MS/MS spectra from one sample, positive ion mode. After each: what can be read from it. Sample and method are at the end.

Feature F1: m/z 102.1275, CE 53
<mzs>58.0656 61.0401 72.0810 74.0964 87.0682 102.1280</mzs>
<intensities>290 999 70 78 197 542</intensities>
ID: Ion C6H16N+, likely [M+H]+ of C6H15N; structure open. Much of the strong signal is not assigned to this ion. The spectrum may be mixed. It comes off at 0.7 min.

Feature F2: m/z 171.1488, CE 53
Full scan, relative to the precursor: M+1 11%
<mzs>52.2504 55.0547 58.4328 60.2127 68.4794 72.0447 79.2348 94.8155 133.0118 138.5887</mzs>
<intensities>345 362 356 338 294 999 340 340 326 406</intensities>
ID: Ion C9H19N2O+, likely [M+H]+ of C9H18N2O; structure open. Much of the strong signal is not assigned to this ion. It comes off at 0.7 min.

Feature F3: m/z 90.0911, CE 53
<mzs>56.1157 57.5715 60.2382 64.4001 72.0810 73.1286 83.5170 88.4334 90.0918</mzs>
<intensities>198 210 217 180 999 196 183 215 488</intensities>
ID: Composition C4H12NO+; not identified further. A better scan would help confirm this. The spectrum may be mixed. It comes off at 0.7 min.

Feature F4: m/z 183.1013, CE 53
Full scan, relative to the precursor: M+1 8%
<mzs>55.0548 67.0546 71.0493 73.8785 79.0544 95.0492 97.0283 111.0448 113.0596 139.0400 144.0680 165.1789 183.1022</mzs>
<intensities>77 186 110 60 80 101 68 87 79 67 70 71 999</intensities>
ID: Ion C10H15O3+, likely [M+H]+ of C10H14O3; structure open. (p = 0.77). It comes off at 0.7 min.
Chance of each structure for C10H14O3 [M+H]+: 0.09 3-butyl-4-hydroxy-6-methylpyran-2-one, CCCCc1c(O)cc(C)oc1=O; 0.04 4-hydroxy-3,6-dimethyl-5-propylpyran-2-one, CCCc1c(C)oc(=O)c(C)c1O; 0.04 Germicidin A/B, CCc1c(O)cc(C(C)C)oc1=O; 0.83 something else
Peak assignments: 183.1022 C10H15O3+ (precursor); 139.0400 C7H7O3+ loss of C3H8; 113.0596 C6H9O2+ loss of C4H6O; 111.0448 C6H7O2+ loss of C4H8O; 97.0283 C5H5O2+ loss of C5H10O; 95.0492 C6H7O+ loss of C4H8O2; 79.0544 C6H7+; 71.0493 C4H7O+; 67.0546 C5H7+; 55.0548 C4H7+

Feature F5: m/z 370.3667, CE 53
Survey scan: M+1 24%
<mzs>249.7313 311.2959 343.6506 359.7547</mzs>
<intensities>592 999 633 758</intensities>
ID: Best ion formula, uncertain: C23H48NO2+. Much of the strong signal is not assigned to this ion. It comes off at 0.7 min.

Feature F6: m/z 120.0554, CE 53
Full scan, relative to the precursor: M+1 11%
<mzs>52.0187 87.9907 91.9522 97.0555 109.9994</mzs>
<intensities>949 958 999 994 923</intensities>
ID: Best ion formula, uncertain: C6H6N3+. A better scan would help confirm this. Much of the strong signal is not assigned to this ion. It comes off at 0.7 min.

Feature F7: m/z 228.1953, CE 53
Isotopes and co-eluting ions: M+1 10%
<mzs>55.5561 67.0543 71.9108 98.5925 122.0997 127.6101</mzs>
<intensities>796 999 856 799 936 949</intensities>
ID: Composition C13H26NO2+; not identified further. Much of the strong signal is not assigned to this ion. It comes off at 0.7 min.

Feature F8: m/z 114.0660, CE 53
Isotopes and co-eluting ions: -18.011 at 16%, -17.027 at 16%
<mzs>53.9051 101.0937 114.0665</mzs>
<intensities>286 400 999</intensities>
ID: Composition C4H8N3O+; not identified further. A better scan would help confirm this. It comes off at 0.7 min.

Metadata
Sample origin: Rattus norvegicus
Instrument: Thermo Q Exactive Orbitrap
Study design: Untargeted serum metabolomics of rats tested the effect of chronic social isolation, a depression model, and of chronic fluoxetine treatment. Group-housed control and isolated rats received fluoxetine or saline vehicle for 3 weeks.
Dose: 15 mg/kg/day
Health: control (group housed)
Time: 3 weeks treatment
Treatment: fluoxetine
Material: serum
Dataset: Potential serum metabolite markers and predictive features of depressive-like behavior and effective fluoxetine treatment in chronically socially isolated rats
